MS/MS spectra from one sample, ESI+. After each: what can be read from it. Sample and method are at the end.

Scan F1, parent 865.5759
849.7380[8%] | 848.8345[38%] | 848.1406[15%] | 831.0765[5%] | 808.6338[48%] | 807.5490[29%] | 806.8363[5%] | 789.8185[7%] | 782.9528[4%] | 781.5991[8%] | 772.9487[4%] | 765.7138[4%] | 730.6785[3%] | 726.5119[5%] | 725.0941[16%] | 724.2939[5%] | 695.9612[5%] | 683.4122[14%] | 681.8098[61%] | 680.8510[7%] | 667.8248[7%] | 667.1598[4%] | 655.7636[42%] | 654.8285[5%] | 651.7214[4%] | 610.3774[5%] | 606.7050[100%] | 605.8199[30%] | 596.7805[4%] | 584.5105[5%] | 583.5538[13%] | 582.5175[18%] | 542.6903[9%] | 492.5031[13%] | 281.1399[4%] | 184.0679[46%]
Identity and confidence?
Tentative composition C45H86O13P+. Another ion of the same compound would help confirm this. Much of the strong signal is not assigned to this ion. Eluted at 3160 s.

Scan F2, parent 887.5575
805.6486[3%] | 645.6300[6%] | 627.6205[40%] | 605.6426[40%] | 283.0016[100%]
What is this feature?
Tentative composition C45H85NaO13P+. This scan alone may not settle the call. Eluted at 3164 s.

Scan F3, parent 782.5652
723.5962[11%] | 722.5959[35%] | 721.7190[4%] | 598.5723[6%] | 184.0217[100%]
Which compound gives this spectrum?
Ion formula C44H81NO8P+; adduct and structure open. Eluted at 3175 s.

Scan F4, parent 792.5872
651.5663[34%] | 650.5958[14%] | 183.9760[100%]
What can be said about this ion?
Likely the lipid PC 38:4 (C46H84NO8P, [M+H-H2O]+). This scan alone may not settle the call. Estimated probability 0.72. Eluted at 3181 s.

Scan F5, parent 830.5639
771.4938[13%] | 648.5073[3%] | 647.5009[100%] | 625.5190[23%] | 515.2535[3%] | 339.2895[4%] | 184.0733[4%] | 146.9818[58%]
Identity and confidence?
C46H82NNaO8P+; most likely C46H82NO8P as [M+Na]+. No structure assigned. Likely class: Glycerophospholipids. Estimated probability 0.78. Eluted at 3184 s.
Peak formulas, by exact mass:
771.4938: C43H73NaO8P+ loss of C3H9N
146.9818: C2H5NaO4P+

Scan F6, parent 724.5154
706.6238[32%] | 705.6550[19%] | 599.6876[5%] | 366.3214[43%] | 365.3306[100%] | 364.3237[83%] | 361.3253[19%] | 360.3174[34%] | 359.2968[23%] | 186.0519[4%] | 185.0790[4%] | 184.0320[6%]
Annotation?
Tentative composition C41H73NO7P+. The selected precursor is its M+2 isotope peak. Eluted at 3188 s.

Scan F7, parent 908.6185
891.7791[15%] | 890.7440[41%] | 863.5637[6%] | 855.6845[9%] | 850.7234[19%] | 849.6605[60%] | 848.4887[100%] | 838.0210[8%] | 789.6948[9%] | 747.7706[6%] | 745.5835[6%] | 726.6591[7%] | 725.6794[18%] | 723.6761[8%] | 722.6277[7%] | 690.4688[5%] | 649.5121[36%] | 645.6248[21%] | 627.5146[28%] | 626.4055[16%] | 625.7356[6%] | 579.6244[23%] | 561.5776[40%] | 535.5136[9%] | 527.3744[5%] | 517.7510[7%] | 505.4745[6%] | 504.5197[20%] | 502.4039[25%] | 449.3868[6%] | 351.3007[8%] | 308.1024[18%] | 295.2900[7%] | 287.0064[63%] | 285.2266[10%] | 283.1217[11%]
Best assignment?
Tentative composition C47H91NO13P+. Another ion of the same compound would help confirm this. Eluted at 3196 s.

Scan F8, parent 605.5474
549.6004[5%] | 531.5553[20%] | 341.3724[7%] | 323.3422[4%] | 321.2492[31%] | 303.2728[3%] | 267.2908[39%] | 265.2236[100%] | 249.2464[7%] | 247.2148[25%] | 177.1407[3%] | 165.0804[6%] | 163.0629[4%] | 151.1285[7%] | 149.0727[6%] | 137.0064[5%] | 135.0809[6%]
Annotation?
Ion formula C39H73O4+; adduct and structure open. This scan alone may not settle the call. Much of the strong signal is not assigned to this ion. Eluted at 3204 s.

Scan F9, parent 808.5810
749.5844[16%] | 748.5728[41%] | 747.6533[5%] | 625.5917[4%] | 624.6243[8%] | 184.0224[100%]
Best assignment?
Tentative composition C46H83NO8P+. Eluted at 3220 s.

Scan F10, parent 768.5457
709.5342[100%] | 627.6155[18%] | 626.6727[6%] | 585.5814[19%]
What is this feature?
Tentative composition C41H80NNaO8P+. This scan alone may not settle the call. Eluted at 3221 s.

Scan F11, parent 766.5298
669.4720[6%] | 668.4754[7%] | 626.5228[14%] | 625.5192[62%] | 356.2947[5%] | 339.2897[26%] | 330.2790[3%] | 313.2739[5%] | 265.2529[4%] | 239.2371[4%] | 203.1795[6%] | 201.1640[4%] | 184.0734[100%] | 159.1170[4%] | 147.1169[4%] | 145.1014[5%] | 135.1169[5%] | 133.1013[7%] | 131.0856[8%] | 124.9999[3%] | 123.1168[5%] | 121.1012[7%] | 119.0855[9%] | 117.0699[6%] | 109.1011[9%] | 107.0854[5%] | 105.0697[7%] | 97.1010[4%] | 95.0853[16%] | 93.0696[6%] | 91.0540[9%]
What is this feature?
Small ions: 145.1014 C11H13+, 135.1169 C10H15+, 133.1013 C10H13+, 131.0856 C10H11+, 121.1012 C9H13+, 119.0855 C9H11+, 117.0699 C9H9+, 109.1011 C8H13+, 105.0697 C8H9+, 95.0853 C7H11+, 93.0696 C7H9+, 91.0540 C7H7+. Eluted at 3222 s.

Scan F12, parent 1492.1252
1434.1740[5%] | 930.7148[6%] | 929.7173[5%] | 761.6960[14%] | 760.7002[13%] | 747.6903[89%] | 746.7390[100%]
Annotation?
Tentative composition C82H161N2O16P2+. Another ion of the same compound would help confirm this. Much of the strong signal is not assigned to this ion. Eluted at 3223 s.

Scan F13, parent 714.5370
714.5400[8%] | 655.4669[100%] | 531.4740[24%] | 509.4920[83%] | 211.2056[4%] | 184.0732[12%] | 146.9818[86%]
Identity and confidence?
Likely the lipid PC O-30:0 (C38H78NO7P, [M+Na]+). Estimated probability 0.89. Eluted at 3227 s.
Peak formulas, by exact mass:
714.5400: precursor
655.4669: C35H69NaO7P+ loss of C3H9N
531.4740: C33H64NaO3+
509.4920: C33H65O3+
211.2056: C14H27O+
146.9818: C2H5NaO4P+

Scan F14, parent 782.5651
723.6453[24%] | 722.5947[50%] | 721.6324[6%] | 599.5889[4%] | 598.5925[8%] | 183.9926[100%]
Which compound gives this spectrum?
Tentative composition C44H81NO8P+. Likely class: Glycerophospholipids. Estimated probability 0.74. Eluted at 3237 s.
Peak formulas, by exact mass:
598.5925: C41H76NO+
183.9926: C7H5O4P+•

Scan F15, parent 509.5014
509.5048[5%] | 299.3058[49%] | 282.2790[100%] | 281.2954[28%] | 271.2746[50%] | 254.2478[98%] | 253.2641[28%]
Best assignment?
Likely N-[2-(tetradecanoylamino)ethyl]hexadecanamide, CCCCCCCCCCCCCCCC(=O)NCCNC(=O)CCCCCCCCCCCCC or a close isomer (C32H64N2O2, [M+H]+). Likely class: Fatty Acyls. Estimated probability 0.79. Eluted at 3245 s.
Peak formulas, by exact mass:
509.5048: precursor
299.3058: C18H39N2O+
282.2790: C18H36NO+
281.2954: C18H37N2+
271.2746: C16H35N2O+
254.2478: C16H32NO+
253.2641: C16H33N2+
Ranked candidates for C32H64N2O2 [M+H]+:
N-[2-(tetradecanoylamino)ethyl]hexadecanamide, CCCCCCCCCCCCCCCC(=O)NCCNC(=O)CCCCCCCCCCCCC, p=0.79
something else, p=0.21

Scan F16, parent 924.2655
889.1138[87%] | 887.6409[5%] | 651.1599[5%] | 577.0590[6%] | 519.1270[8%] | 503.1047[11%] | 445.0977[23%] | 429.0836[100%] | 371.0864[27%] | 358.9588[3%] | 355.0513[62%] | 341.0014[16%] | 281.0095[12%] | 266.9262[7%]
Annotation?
Likely siloxane background ion. This scan alone may not settle the call. Estimated probability 0.93. Eluted at 3252 s.

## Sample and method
Organism: Homo sapiens
Mass spectrometer: LTQ Orbitrap Velos
Run details: material: Calu-3 2B4 cells; method: lipidomics, positive mode; time: 3 hours; treatment: mock infection
Project: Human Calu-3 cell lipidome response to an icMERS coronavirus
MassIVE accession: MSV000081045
